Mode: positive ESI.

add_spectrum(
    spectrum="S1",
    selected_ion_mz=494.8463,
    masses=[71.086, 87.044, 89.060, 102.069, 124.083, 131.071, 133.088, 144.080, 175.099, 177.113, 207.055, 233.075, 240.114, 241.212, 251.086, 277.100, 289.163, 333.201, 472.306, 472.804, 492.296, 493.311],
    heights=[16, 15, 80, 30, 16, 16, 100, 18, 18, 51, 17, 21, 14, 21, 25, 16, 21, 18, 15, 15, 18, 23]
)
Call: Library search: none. No formula scored well. Low-mass fragments fit 89.060 C4H9O2+, 87.044 C4H7O2+, 71.086 C5H11+. Often a marker: 89.060 (polyethylene glycol unit); isomers are possible. Eluted at 7.2 min.

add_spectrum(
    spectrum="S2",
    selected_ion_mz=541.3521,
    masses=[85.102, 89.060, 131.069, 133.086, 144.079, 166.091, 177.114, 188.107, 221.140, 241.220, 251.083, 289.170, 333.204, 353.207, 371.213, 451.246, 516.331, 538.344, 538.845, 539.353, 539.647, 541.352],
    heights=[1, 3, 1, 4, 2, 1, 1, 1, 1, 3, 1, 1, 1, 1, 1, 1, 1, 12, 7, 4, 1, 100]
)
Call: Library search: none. No formula scored well. Low-mass fragments fit 89.060 C4H9O2+, 85.102 C6H13+. Often a marker: 89.060 (polyethylene glycol unit); isomers are possible. Eluted at 7.2 min.

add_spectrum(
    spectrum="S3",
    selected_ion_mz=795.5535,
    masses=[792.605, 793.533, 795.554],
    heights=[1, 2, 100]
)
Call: Tentative composition C39H80NaO14+. This ion alone may not settle the call. Eluted at 7.2 min.

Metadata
Sample origin: Homo sapiens
MS platform: maXis
Preparation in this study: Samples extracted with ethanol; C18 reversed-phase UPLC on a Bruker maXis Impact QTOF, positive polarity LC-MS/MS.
Material: skin swab
Clinical group: healthy late preterm infant
Method: C18 RP-UPLC maXis Impact positive mode
